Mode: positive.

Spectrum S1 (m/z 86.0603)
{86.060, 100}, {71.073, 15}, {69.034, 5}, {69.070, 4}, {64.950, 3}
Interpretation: Ion formula probably C4H8NO+. Eluted at 1312 s. Collision energy 40.

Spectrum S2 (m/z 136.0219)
{136.022, 100} <C7H6NS+ precursor>, {109.011, 5} <C6H5S+ (HCN lost)>, {55.050, 1}
Interpretation: The ion is C7H6NS+. This scan alone may not settle the call. Confidence 0.90. Eluted at 1324 s. Collision energy 40.

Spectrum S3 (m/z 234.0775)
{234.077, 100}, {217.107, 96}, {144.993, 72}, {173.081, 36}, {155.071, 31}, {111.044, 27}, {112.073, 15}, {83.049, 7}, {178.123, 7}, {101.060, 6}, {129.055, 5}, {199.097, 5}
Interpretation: Ion formula probably C7H17NNaO4S+. The spectrum may be mixed. Eluted at 1312 s. Collision energy 40.

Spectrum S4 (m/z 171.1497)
{125.108, 100} <C7H13N2+ (C2H6O lost)>, {154.087, 11}, {142.087, 11}, {126.092, 9} <C7H12NO+ (C2H7N lost)>, {114.092, 8} <C6H12NO+ (C3H7N lost)>, {108.081, 8} <C7H10N+ (C2H9NO lost)>, {171.148, 5} <C9H19N2O+ precursor>
Interpretation: C9H19N2O+; most likely C9H18N2O as [M+H]+. No structure assigned. Confidence 0.80. The spectrum may be mixed. Eluted at 1329 s. Collision energy 40.

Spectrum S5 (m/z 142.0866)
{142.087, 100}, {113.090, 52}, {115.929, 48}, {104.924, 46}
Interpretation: The ion is C7H12NO2+. The spectrum may be mixed. Eluted at 1314 s. Collision energy 40.

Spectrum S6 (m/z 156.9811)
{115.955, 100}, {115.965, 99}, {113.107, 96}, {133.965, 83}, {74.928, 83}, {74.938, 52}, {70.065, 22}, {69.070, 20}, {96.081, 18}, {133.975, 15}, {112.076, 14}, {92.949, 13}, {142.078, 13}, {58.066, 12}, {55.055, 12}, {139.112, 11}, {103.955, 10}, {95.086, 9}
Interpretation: Unassigned. The spectrum may be mixed. Eluted at 1304 s. Collision energy 40.

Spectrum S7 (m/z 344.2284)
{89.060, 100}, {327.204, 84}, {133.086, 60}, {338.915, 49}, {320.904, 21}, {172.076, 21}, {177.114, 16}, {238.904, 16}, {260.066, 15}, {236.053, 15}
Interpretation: heptaethylene glycol, OCCOCCOCCOCCOCCOCCOCCO or a close isomer (C14H30O8, [M+NH4]+). Eluted at 1315 s. Collision energy 40.

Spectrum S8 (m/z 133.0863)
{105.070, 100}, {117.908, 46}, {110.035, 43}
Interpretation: Ion formula probably C6H13O3+. May be an in-source fragment. Eluted at 1321 s. Collision energy 40.

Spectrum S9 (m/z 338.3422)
{338.342, 100} <C22H44NO+ precursor>, {83.086, 27} <C6H11+>, {69.070, 25} <C5H9+>, {321.316, 23} <C22H41O+ (NH3 lost)>, {97.101, 18} <C7H13+>, {57.070, 18} <C4H9+>, {55.055, 15} <C4H7+>, {71.086, 12} <C5H11+>, {95.086, 12} <C7H11+>, {81.070, 11} <C6H9+>, {303.305, 10} <C22H39+ (H2O + NH3 lost)>, {111.117, 9} <C8H15+>, {135.117, 9} <C10H15+>, {109.101, 8} <C8H13+>, {100.076, 8} <C5H10NO+>, {149.133, 8} <C11H17+>, {114.091, 8} <C6H12NO+>, {121.101, 7} <C9H13+>
Interpretation: C22H44NO+; most likely C22H43NO as [M+H]+. No structure assigned. Class: Fatty Acyls. Confidence 0.92. Eluted at 1317 s. Collision energy 40.

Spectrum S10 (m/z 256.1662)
{239.146, 100}, {89.060, 72}, {193.134, 58} <C11H17N2O+ (CH5NO2 lost)>, {133.086, 33}, {105.034, 9} <C7H5O+>, {165.139, 8} <C10H17N2+ (C2H5NO3 lost)>, {212.129, 7} <C11H18NO3+ (CH4N2 lost)>
Interpretation: Ion formula probably C12H22N3O3+. This ion alone may not settle the call. Confidence 0.69. The spectrum may be mixed. Eluted at 1335 s. Collision energy 40.

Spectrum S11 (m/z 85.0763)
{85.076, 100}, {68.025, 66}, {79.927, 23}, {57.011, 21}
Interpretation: Ion formula probably C4H9N2+. Eluted at 1342 s. Collision energy 40.

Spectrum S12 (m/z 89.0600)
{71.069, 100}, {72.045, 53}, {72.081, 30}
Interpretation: The ion is C4H9O2+. May be an in-source fragment. The spectrum may be mixed. Eluted at 1328 s. Collision energy 40.

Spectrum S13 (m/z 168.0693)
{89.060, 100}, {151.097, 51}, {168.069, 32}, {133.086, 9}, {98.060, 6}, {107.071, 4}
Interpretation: By mass alone: 89.060 C4H9O2+. The spectrum may be mixed. Eluted at 1324 s. Collision energy 40.

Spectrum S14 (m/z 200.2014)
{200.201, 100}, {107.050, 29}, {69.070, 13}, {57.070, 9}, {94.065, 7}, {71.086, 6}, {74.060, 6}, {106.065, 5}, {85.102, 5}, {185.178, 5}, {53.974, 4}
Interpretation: The ion is C12H26NO+. The spectrum may be mixed. Eluted at 1323 s. Collision energy 40.

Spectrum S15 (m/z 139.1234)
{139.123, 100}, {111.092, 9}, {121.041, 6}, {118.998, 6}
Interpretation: The ion is C8H15N2+. The spectrum may be mixed. Eluted at 1327 s. Collision energy 40.

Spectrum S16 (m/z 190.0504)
{149.024, 100} <C8H5O3+ (C2H3N lost)>, {116.071, 37}, {98.060, 22}, {121.029, 10} <C7H5O2+ (C3H3NO lost)>
Interpretation: Ion formula probably C10H8NO3+. Confidence 0.86. The spectrum may be mixed. Eluted at 1332 s. Collision energy 40.

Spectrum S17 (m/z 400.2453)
{193.134, 100} <C11H17N2O+>, {365.209, 45} <C19H29N2O5+ (H2O + NH3 lost)>, {165.139, 28} <C10H17N2+>, {138.052, 16}, {94.959, 15}
Interpretation: Ion formula probably C19H34N3O6+. Confidence 0.50. Eluted at 1335 s. Collision energy 40.

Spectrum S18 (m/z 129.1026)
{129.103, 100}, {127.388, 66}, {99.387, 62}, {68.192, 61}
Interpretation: Ion formula probably C6H13N2O+. This scan alone may not settle the call. The spectrum may be mixed. Eluted at 1305 s. Collision energy 40.

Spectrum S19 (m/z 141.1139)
{141.114, 100} <C6H13N4+ precursor>, {112.087, 64} <C5H10N3+ (CH3N lost)>, {85.076, 32} <C4H9N2+ (C2H4N2 lost)>, {98.072, 13} <C4H8N3+ (C2H5N lost)>, {111.014, 8}, {53.025, 7}
Interpretation: Tentatively Methenamine, C1N2CN3CN1CN(C2)C3 or a related isomer (C6H12N4, [M+H]+). Confidence 0.63. Eluted at 1335 s. Collision energy 40.
Candidates for C6H12N4 [M+H]+, with the chance of each: Methenamine, C1N2CN3CN1CN(C2)C3 0.48; 1,3,5,7-tetrazatricyclo[5.1.1.13,5]decane, C1N2CN1CN1CN(C1)C2 0.29; 1,3,5-triazatricyclo[3.3.1.03,7]nonan-7-amine, NC12CN3CN(CN1C3)C2 0.04; other 0.19

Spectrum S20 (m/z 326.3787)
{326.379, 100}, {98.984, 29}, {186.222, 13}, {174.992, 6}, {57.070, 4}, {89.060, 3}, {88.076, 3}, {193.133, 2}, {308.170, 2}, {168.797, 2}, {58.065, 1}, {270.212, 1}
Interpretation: The ion is C22H48N+. Eluted at 1309 s. Collision energy 40.

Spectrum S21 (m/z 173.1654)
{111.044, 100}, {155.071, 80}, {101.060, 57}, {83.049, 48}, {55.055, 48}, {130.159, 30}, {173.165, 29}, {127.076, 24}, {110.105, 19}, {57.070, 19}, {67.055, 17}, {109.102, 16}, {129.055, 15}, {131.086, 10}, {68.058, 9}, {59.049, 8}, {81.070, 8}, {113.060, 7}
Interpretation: C9H21N2O+; most likely C9H20N2O as [M+H]+. No structure assigned. The spectrum may be mixed. Eluted at 1306 s. Collision energy 40.

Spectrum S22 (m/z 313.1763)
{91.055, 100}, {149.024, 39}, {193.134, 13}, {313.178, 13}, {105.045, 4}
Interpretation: Tentative formulas, best first: C15H25N2O5+ (97% of fragment height). The first would be C15H24N2O5 as [M+H]+. Assuming C15H25N2O5+: main product ions: 193.134 C11H17N2O+, 149.024 C8H5O3+, 105.045 C6H5N2+, 91.055 C7H7+. The spectrum may be mixed. Eluted at 1296 s. Collision energy 40.

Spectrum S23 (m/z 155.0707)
{155.071, 100} <C8H11O3+ precursor>, {67.054, 99} <C5H7+ (C3H4O3 lost)>, {109.102, 60}, {114.092, 33}, {81.070, 33} <C6H9+ (C2H2O3 lost)>, {55.055, 29} <C4H7+>, {83.050, 27} <C5H7O+ (C3H4O2 lost)>, {95.086, 25}, {113.060, 22} <C6H9O2+ (C2H2O lost)>, {111.044, 20} <C6H7O2+ (C2H4O lost)>, {127.075, 17} <C7H11O2+ (CO lost)>, {98.984, 15}, {69.070, 15} <C5H9+ (C3H2O3 lost)>, {137.096, 11}, {56.050, 10}, {85.065, 10} <C5H9O+ (C3H2O2 lost)>, {99.044, 10} <C5H7O2+ (C3H4O lost)>, {93.070, 9} <C7H9+ (CH2O3 lost)>
Interpretation: C8H11O3+; most likely C8H10O3 as [M+H]+. No structure assigned. Confidence 0.70. The spectrum may be mixed. Eluted at 1304 s. Collision energy 40.

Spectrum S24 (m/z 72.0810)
{72.081, 100} <C4H10N+ precursor>, {55.055, 28} <C4H7+ (NH3 lost)>, {57.058, 7}, {58.297, 2}
Interpretation: The ion is C4H10N+. Confidence 1.00. Eluted at 1309 s. Collision energy 40.

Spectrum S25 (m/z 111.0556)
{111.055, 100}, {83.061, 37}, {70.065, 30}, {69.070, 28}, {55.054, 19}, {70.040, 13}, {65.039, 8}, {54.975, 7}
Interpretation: C5H7N2O+; most likely C5H6N2O as [M+H]+. No structure assigned. The spectrum may be mixed. Eluted at 1323 s. Collision energy 40.

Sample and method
MS platform: Thermo Q Exactive HF-X Orbitrap
Preparation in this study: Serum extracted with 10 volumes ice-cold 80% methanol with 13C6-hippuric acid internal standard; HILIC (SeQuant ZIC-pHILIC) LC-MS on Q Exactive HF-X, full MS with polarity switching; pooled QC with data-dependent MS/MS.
Method: positive ion data-dependent MS/MS
Run type: pooled QC
This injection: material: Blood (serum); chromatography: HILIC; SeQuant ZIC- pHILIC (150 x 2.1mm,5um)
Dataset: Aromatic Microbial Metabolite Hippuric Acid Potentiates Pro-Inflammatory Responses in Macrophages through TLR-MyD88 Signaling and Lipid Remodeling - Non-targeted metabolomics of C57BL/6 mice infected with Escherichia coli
